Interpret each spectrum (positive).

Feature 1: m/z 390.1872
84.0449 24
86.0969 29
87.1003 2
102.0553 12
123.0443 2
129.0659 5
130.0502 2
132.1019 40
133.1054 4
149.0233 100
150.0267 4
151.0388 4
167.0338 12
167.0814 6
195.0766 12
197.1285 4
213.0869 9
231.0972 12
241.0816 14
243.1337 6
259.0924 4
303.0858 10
Tentatively Glu-Glu-Leu, CC(C)CC(NC(=O)C(CCC(=O)O)NC(=O)C(N)CCC(=O)O)C(=O)O or a related isomer (C16H27N3O8, [M+H]+). Likely class: Polypeptides. RT = 1.3 min.
Candidates for C16H27N3O8 [M+H]+, with the chance of each: Glu-Glu-Leu, CC(C)CC(NC(=O)C(CCC(=O)O)NC(=O)C(N)CCC(=O)O)C(=O)O (34%) | Glu-Glu-Ile, CCC(C)C(NC(=O)C(CCC(=O)O)NC(=O)C(N)CCC(=O)O)C(=O)O (10%) | something else (56%)
Peaks: 259.0924 C10H15N2O6+ | 243.1337 C11H19N2O4+ | 241.0816 C10H13N2O5+ | 231.0972 C9H15N2O5+ | 213.0869 C9H13N2O4+ | 197.1285 C10H17N2O2+ | 195.0766 C9H11N2O3+ | 167.0814 C8H11N2O2+ | 167.0338 C8H7O4+ | 151.0388 C8H7O3+ | 149.0233 C8H5O3+ | 132.1019 C6H14NO2+ | 129.0659 C5H9N2O2+ | 102.0553 C4H8NO2+ | 86.0969 C5H12N+ | 84.0449 C4H6NO+

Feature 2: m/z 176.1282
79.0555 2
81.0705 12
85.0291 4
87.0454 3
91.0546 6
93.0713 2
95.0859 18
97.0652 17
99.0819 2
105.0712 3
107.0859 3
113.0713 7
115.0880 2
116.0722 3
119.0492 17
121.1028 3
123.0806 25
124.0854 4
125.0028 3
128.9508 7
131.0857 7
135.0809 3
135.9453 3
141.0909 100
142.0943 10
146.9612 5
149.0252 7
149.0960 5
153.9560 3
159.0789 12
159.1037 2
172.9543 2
Ion C8H18NO3+, likely [M+NH4]+ of C8H14O3; structure open. This scan alone may not settle the call. RT = 1.5 min.
Peaks: 141.0909 C8H13O2+ | 97.0652 C6H9O+ | 95.0859 C7H11+ | 91.0546 C7H7+ | 85.0291 C4H5O2+ | 81.0705 C6H9+

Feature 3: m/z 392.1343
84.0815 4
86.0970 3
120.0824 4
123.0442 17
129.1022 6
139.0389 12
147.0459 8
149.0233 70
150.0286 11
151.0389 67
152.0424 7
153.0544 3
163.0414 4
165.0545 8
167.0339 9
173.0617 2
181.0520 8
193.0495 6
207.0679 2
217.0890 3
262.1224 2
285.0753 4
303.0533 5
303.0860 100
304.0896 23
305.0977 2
Ion C19H22NO8+, likely [M+NH4]+ of C19H18O8; structure open. RT = 1.5 min.
Peaks: 303.0860 C16H15O6+ | 285.0753 C16H13O5+ | 193.0495 C10H9O4+ | 167.0339 C8H7O4+ | 165.0545 C9H9O3+ | 151.0389 C8H7O3+ | 149.0233 C8H5O3+ | 139.0389 C7H7O3+ | 123.0442 C7H7O2+

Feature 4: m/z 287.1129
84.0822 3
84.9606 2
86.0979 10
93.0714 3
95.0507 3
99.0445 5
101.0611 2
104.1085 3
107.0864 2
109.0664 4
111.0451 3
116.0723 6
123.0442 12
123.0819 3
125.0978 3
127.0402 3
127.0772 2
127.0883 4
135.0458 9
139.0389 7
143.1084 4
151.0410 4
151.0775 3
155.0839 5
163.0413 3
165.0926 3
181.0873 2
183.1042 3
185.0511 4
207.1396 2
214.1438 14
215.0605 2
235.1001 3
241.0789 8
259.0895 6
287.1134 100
Fragments with one fitting formula: 139.0389 C7H7O3+, 123.0442 C7H7O2+, 99.0445 C5H7O2+. RT = 1.5 min

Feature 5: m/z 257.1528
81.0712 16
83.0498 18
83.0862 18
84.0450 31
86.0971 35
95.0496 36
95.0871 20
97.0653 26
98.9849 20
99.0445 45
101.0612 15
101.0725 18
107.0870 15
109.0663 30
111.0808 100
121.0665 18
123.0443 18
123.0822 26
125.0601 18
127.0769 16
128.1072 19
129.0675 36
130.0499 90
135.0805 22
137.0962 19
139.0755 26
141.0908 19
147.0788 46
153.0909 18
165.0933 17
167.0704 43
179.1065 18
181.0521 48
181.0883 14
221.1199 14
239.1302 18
Neutral losses: C6H6 to 179.1065. Fragments with one fitting formula: 137.0962 C9H13O+, 125.0601 C7H9O2+, 123.0443 C7H7O2+, 111.0808 C7H11O+, 99.0445 C5H7O2+, 97.0653 C6H9O+, 95.0496 C6H7O+, 86.0971 C5H12N+, 83.0862 C6H11+, 83.0498 C5H7O+. Often a marker: 86.0971 (leucine or isoleucine immonium); isomers are possible. RT = 1.5 min

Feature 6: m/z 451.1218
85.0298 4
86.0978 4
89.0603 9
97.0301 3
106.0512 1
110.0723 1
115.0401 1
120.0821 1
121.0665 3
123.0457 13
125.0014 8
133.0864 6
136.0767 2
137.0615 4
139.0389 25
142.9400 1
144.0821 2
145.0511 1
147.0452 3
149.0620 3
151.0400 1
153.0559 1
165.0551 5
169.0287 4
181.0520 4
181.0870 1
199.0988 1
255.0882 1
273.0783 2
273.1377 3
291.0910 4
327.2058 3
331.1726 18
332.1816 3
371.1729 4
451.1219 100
Fragments with one fitting formula: 145.0511 C7H5N4+, 139.0389 C7H7O3+, 133.0864 C6H13O3+, 89.0603 C4H9O2+. Often a marker: 133.0864 (polyethylene glycol unit), 89.0603 (polyethylene glycol unit); isomers are possible. RT = 1.7 min

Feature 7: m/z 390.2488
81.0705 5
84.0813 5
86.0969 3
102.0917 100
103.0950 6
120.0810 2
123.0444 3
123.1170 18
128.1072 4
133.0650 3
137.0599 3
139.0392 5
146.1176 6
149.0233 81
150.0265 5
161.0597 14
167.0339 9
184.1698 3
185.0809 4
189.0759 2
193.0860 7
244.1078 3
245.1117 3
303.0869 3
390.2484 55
Ion C19H36NO7+, likely [M+H]+ of C19H35NO7; structure open. RT = 1.7 min.
Candidates for C19H35NO7 [M+H]+, with the chance of each: CC1(C)CC(OC(=O)CCC(=O)OCCOCCO)CC(C)(C)N1CCO (in silico) (13%) | something else (87%)
Peaks: 390.2484 C19H36NO7+ (precursor) | 193.0860 C11H13O3+ | 185.0809 C9H13O4+ | 167.0339 C8H7O4+ | 161.0597 C10H9O2+ | 149.0233 C8H5O3+ | 146.1176 C7H16NO2+ | 139.0392 C7H7O3+ | 123.1170 C9H15+ | 102.0917 C5H12NO+ | 84.0813 C5H10N+ | 81.0705 C6H9+

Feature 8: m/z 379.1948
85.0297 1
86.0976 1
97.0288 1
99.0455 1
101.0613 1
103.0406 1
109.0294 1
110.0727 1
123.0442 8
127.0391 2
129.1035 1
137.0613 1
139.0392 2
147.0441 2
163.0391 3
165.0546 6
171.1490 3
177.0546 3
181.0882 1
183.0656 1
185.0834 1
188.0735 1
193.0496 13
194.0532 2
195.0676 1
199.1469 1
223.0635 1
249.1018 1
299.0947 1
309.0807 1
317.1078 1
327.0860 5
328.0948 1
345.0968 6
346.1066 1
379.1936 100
Fragments with one fitting formula: 139.0392 C7H7O3+, 127.0391 C6H7O3+, 123.0442 C7H7O2+, 97.0288 C5H5O2+. RT = 1.7 min

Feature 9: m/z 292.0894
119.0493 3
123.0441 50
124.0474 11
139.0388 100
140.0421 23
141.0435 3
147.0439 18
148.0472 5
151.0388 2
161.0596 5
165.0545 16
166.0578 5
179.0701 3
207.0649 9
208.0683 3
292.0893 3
Likely epicatechin, Oc1cc(O)c2c(c1)OC(c1ccc(O)c(O)c1)C(O)C2 (C15H14O6, [M+H]+). Likely class: Flavonoids. What was isolated is the M+1 isotope of that ion. RT = 1.8 min

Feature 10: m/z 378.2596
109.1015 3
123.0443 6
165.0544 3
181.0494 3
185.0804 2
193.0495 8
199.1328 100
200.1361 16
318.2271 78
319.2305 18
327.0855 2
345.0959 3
Candidate ion formulas, none certain: C17H36N3O6+ 0.21. Fragments with one fitting formula: 123.0443 C7H7O2+. RT = 1.8 min

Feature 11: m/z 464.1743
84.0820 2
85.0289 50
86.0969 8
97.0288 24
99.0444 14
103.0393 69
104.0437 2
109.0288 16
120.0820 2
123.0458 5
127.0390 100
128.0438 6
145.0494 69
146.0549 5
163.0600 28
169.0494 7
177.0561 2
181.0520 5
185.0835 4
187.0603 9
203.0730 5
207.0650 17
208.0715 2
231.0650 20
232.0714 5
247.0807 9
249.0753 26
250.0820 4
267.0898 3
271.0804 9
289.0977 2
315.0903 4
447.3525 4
Tentatively COc1cc(OC2OC(COC(=O)CC(C)(O)CC(=O)O)C(O)C(O)C2O)ccc1O or a related isomer (C19H26O12, [M+NH4]+). RT = 1.8 min.
Candidates for C19H26O12 [M+NH4]+, with the chance of each: COc1cc(OC2OC(COC(=O)CC(C)(O)CC(=O)O)C(O)C(O)C2O)ccc1O (28%) | something else (72%)
Peaks: 271.0804 C12H15O7+ | 249.0753 C13H13O5+ | 247.0807 C10H15O7+ | 231.0650 C13H11O4+ | 207.0650 C11H11O4+ | 187.0603 C8H11O5+ | 169.0494 C8H9O4+ | 163.0600 C6H11O5+ | 145.0494 C6H9O4+ | 127.0390 C6H7O3+ | 109.0288 C6H5O2+ | 103.0393 C4H7O3+ | 99.0444 C5H7O2+ | 97.0288 C5H5O2+ | 85.0289 C4H5O2+

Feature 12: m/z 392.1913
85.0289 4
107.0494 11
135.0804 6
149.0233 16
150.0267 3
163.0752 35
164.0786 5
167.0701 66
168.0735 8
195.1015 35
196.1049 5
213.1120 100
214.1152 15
Tentatively Dihydrosyringin, COc1cc(CCCO)cc(OC)c1OC1OC(CO)C(O)C(O)C1O or a related isomer (C17H26O9, [M+NH4]+). Likely class: Organooxygen compounds. RT = 1.8 min.
Candidates for C17H26O9 [M+NH4]+, with the chance of each: Dihydrosyringin, COc1cc(CCCO)cc(OC)c1OC1OC(CO)C(O)C(O)C1O (62%) | something else (38%)
Peaks: 213.1120 C11H17O4+ | 195.1015 C11H15O3+ | 167.0701 C9H11O3+ | 163.0752 C10H11O2+ | 149.0233 C8H5O3+ | 107.0494 C7H7O+

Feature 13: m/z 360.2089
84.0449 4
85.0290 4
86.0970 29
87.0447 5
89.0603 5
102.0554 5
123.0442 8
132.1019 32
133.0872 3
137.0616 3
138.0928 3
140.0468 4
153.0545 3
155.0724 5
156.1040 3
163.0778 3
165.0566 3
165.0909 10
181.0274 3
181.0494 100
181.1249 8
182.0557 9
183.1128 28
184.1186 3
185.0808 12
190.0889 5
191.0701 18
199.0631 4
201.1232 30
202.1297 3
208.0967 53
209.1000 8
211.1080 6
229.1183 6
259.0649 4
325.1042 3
Fragments with one fitting formula: 132.1019 C6H14NO2+, 123.0442 C7H7O2+, 86.0970 C5H12N+. Often a marker: 86.0970 (leucine or isoleucine immonium); isomers are possible. RT = 1.8 min

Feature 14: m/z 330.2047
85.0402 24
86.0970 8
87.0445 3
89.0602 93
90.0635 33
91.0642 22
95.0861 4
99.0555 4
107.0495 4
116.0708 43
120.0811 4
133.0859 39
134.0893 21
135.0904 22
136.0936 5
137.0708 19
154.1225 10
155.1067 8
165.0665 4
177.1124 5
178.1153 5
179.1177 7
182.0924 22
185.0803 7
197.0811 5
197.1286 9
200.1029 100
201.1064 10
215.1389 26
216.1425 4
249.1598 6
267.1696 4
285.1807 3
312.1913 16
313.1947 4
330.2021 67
Ion formula probably C15H28N3O5+. RT = 1.9 min.
Peaks: 330.2021 C15H28N3O5+ (precursor) | 312.1913 C15H26N3O4+ | 249.1598 C14H21N2O2+ | 215.1389 C10H19N2O3+ | 200.1029 C8H14N3O3+ | 197.1286 C10H17N2O2+ | 197.0811 C10H13O4+ | 185.0803 C9H13O4+ | 182.0924 C8H12N3O2+ | 179.1177 C10H15N2O+ | 177.1124 C8H17O4+ | 155.1067 C9H15O2+ | 154.1225 C9H16NO+ | 137.0708 C7H9N2O+ | 133.0859 C6H13O3+ | 120.0811 C8H10N+ | 116.0708 C5H10NO2+ | 99.0555 C4H7N2O+ | 89.0602 C4H9O2+ | 86.0970 C5H12N+ | 85.0402 C3H5N2O+

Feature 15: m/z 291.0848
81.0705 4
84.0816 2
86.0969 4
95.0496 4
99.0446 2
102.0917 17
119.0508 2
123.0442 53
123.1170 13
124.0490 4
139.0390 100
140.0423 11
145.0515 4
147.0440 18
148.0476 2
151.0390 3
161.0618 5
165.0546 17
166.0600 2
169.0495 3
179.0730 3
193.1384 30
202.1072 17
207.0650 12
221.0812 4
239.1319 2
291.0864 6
Likely epicatechin, Oc1cc(O)c2c(c1)OC(c1ccc(O)c(O)c1)C(O)C2 (C15H14O6, [M+H]+). Likely class: Flavonoids. RT = 1.9 min.
Candidates for C15H14O6 [M+H]+, with the chance of each: epicatechin, Oc1cc(O)c2c(c1)OC(c1ccc(O)c(O)c1)C(O)C2 (80%) | something else (20%)
Peaks: 291.0864 C15H15O6+ (precursor) | 207.0650 C11H11O4+ | 165.0546 C9H9O3+ | 147.0440 C9H7O2+ | 139.0390 C7H7O3+ | 123.0442 C7H7O2+ | 81.0705 C6H9+

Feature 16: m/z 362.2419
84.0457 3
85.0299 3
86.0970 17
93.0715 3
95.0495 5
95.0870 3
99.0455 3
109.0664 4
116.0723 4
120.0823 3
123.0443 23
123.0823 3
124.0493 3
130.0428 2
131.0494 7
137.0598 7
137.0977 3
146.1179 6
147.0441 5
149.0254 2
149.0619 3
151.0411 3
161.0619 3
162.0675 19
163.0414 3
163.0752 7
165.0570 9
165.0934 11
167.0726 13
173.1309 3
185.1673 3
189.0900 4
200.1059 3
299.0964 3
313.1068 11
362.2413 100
Ion C18H33N3NaO3+, likely [M+Na]+ of C18H33N3O3; structure open. This ion alone may not settle the call. RT = 2.0 min.
Peaks: 362.2413 C18H33N3NaO3+ (precursor) | 167.0726 C12H9N+• | 163.0752 C10H11O2+ | 162.0675 C10H10O2+• | 147.0441 C9H7O2+ | 146.1179 C7H16NO2+ | 137.0598 C8H9O2+ | 131.0494 C9H7O+ | 123.0443 C7H7O2+ | 95.0495 C6H7O+ | 86.0970 C5H12N+

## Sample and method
Organism or sample type: Homo sapiens
MS platform: Q Exactive
Preparation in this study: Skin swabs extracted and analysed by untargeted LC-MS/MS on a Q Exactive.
Sample: material: skin swab
Study: MS Person Group 2
Repository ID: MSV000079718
